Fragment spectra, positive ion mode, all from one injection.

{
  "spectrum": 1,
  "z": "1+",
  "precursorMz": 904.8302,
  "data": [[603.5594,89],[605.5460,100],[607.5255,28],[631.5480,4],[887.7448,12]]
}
Composition C57H110NO6+; not identified further. RT = 1719 s

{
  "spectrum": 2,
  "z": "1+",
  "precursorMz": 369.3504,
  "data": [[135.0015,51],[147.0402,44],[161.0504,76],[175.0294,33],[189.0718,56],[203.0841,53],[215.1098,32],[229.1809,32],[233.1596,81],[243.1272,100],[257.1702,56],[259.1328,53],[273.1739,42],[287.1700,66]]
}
Composition C27H45+; not identified further. A better scan would help confirm this. Some main peaks are unassigned, so the spectrum may be mixed. RT = 1692 s

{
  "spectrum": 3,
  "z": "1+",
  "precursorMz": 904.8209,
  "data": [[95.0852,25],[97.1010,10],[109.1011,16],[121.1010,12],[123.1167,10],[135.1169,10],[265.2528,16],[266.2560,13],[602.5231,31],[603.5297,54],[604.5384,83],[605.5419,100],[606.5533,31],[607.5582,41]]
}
Composition C57H108NO6+; not identified further. What was isolated is the M+2 isotope of that ion. RT = 1690 s

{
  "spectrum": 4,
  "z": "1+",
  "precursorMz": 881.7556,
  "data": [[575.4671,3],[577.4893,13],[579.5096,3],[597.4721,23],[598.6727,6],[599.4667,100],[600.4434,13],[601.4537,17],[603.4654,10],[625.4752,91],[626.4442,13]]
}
Ion formula probably C55H102NaO6+. A better scan would help confirm this. RT = 1692 s

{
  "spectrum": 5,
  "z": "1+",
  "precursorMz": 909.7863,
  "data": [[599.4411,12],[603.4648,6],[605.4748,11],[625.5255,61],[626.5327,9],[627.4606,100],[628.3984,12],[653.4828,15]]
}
Likely formula C57H106O6 ([M+Na]+, ion C57H106NaO6+). Likely class: Glycerolipids. A better scan would help confirm this. Estimated probability 0.89. RT = 1710 s.
Peak assignments: 627.4606: C37H64NaO6+

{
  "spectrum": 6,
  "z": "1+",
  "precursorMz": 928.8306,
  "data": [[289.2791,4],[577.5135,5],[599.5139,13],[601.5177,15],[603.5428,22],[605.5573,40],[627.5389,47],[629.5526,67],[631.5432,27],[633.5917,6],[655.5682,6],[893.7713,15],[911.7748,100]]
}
Composition C59H110NO6+; not identified further. RT = 1694 s

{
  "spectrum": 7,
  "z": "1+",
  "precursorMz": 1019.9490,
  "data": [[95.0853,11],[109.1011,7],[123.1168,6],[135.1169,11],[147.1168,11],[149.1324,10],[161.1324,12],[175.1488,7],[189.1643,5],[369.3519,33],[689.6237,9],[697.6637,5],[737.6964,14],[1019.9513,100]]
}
Likely formula C72H122O2 ([M+H]+, ion C72H123O2+). A better scan would help confirm this. Estimated probability 0.71. RT = 1737 s.
Structure candidates for C72H122O2 [M+H]+, most likely first: CC(C)CCCC(C)C1CCC2C3CC=C4CC(CCCCCCCCC=CCCCCCCCC(=O)OC5CCC6(C)C(=CCC7C6CCC6(C)C(C(C)CCCC(C)C)CCC76)C5)CCC4(C)C3CCC12C, p=0.25; not listed, p=0.75
Peak assignments: 95.0853: C7H11+; 109.1011: C8H13+; 123.1168: C9H15+; 135.1169: C10H15+; 147.1168: C11H15+; 149.1324: C11H17+; 161.1324: C12H17+; 175.1488: C13H19+; 189.1643: C14H21+; 369.3519: C27H45+; 689.6237: C48H81O2+; 697.6637: C51H85+; 737.6964: C54H89+; 1019.9513: C72H123O2+ precursor

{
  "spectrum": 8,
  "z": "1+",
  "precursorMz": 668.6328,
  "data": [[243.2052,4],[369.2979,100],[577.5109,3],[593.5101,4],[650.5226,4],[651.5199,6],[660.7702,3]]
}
Composition C45H82NO2+; not identified further. A better scan would help confirm this. Some main peaks are unassigned, so the spectrum may be mixed. RT = 1735 s

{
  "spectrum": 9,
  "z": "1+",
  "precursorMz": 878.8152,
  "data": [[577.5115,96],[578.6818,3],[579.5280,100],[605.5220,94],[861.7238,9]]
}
Composition C55H108NO6+; not identified further. Some main peaks are unassigned, so the spectrum may be mixed. RT = 1721 s

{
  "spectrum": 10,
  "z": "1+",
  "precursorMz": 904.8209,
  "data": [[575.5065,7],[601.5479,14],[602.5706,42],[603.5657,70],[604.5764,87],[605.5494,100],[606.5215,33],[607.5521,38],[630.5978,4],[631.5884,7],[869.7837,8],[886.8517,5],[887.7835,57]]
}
Ion formula probably C57H108NO6+. What was isolated is the M+2 isotope of that ion. Estimated probability 0.64. RT = 1690 s

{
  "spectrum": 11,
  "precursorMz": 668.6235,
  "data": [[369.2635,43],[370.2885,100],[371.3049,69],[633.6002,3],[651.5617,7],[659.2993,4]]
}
Ion formula probably C45H80NO2+. What was isolated is the M+2 isotope of that ion. RT = 1707 s

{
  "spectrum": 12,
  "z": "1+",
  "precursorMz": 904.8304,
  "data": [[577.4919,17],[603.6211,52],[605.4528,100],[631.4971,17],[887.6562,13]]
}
Ion formula probably C57H110NO6+. Some main peaks are unassigned, so the spectrum may be mixed. RT = 1709 s

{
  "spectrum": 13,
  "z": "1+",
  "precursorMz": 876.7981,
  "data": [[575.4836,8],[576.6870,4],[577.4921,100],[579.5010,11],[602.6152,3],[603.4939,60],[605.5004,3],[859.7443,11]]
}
Ion formula probably C55H106NO6+. A better scan would help confirm this. Some main peaks are unassigned, so the spectrum may be mixed. RT = 1700 s

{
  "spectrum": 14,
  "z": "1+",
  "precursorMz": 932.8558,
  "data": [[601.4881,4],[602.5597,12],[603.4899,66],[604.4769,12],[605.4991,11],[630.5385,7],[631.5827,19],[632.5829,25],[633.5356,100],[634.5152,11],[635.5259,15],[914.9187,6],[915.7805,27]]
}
Composition C59H112NO6+; not identified further. What was isolated is the M+2 isotope of that ion. RT = 1716 s

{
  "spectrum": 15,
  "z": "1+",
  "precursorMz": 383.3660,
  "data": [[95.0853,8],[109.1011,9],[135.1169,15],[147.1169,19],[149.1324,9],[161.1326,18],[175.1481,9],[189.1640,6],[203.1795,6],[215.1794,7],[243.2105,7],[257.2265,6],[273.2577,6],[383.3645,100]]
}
Ranked ion formulas (unconfirmed): C28H47+ (96% of fragment height). If C28H47+: peaks explained: 273.2577 C20H33+, 257.2265 C19H29+, 243.2105 C18H27+, 215.1794 C16H23+, 203.1795 C15H23+, 189.1640 C14H21+, 175.1481 C13H19+, 161.1326 C12H17+, 149.1324 C11H17+, 147.1169 C11H15+, 135.1169 C10H15+, 109.1011 C8H13+, 95.0853 C7H11+. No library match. RT = 1717 s

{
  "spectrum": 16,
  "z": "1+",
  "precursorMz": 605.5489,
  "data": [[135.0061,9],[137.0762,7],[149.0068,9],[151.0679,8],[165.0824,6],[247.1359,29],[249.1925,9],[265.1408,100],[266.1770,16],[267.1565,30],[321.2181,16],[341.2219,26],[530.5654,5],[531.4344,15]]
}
Ion formula probably C39H73O4+. RT = 1715 s

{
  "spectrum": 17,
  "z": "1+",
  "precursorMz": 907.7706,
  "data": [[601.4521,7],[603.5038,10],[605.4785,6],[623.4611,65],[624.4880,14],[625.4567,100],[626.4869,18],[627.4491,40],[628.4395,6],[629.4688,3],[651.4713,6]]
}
Composition C54H103N2O8+; not identified further. A better scan would help confirm this. Estimated probability 0.93. RT = 1695 s.
Peak assignments: 605.4785: C37H65O6+; 623.4611: C35H63N2O7+; 625.4567: C35H63NO8+•; 626.4869: C35H66N2O7+•

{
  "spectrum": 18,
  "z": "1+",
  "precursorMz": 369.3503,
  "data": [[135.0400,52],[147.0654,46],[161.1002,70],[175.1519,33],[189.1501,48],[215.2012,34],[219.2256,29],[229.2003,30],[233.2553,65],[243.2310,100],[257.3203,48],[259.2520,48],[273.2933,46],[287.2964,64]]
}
Composition C27H45+; not identified further. A better scan would help confirm this. Some main peaks are unassigned, so the spectrum may be mixed. RT = 1712 s

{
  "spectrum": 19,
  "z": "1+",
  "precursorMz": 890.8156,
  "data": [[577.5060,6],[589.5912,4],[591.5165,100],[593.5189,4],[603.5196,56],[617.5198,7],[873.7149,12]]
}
Composition C56H108NO6+; not identified further. RT = 1693 s

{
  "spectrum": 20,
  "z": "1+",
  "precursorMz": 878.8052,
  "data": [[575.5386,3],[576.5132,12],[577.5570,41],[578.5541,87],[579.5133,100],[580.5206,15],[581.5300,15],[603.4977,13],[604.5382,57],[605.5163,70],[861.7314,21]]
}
Ion formula probably C55H106NO6+. What was isolated is the M+2 isotope of that ion. RT = 1691 s

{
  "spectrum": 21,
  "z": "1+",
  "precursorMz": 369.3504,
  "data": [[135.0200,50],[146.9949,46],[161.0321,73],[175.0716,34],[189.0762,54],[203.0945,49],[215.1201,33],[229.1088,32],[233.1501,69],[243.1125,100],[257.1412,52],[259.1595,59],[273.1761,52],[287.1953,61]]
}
Composition C27H45+; not identified further. A better scan would help confirm this. Some main peaks are unassigned, so the spectrum may be mixed. RT = 1721 s

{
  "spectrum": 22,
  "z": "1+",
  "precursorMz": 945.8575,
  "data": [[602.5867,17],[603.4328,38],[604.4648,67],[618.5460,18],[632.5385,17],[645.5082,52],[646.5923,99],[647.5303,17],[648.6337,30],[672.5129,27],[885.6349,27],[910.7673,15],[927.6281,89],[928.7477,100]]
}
Ion formula probably C59H113N2O6+. This ion alone may not settle the call. RT = 1722 s

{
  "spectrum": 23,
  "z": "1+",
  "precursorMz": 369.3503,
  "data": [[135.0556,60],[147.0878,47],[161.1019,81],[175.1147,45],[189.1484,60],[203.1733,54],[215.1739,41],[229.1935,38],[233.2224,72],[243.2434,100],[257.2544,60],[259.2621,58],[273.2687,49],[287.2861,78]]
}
Composition C27H45+; not identified further. A better scan would help confirm this. Some main peaks are unassigned, so the spectrum may be mixed. RT = 1731 s

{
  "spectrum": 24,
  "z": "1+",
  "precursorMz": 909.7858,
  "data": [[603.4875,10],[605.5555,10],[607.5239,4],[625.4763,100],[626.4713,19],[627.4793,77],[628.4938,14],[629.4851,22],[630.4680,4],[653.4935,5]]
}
Composition C57H106NaO6+; not identified further. A better scan would help confirm this. RT = 1720 s

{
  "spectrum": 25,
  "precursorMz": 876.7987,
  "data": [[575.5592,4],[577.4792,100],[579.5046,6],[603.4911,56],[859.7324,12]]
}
Composition C55H106NO6+; not identified further. A better scan would help confirm this. RT = 1729 s

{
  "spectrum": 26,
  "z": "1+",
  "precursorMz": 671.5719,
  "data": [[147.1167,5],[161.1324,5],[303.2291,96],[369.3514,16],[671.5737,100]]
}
A weak lead: CE 18:2, C45H76O2, [M+Na]+. Estimated probability 0.58. RT = 1706 s.
Peak assignments: 147.1167: C11H15+; 161.1324: C12H17+; 303.2291: C18H32NaO2+; 369.3514: C27H45+; 671.5737: C45H76NaO2+ precursor

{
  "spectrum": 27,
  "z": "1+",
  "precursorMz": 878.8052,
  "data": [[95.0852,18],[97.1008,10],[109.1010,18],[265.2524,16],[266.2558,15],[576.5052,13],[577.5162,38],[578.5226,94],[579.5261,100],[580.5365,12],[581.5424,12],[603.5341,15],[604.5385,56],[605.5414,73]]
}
Ion formula probably C55H106NO6+. What was isolated is the M+2 isotope of that ion. RT = 1690 s

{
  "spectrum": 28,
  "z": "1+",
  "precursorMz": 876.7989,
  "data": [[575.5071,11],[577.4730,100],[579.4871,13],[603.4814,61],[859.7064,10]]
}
Composition C55H106NO6+; not identified further. RT = 1690 s

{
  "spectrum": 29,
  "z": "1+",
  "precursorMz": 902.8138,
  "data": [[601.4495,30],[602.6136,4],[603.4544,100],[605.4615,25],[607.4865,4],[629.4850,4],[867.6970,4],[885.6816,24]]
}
Ion formula probably C57H108NO6+. Some main peaks are unassigned, so the spectrum may be mixed. RT = 1700 s

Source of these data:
Sample origin: Homo sapiens
Mass spectrometer: LTQ Velos ETD
Sample: material: blood plasma; clinical group: undiagnosed disease network participant (proband or relative); method: LC-MS/MS lipidomics positive mode
Study: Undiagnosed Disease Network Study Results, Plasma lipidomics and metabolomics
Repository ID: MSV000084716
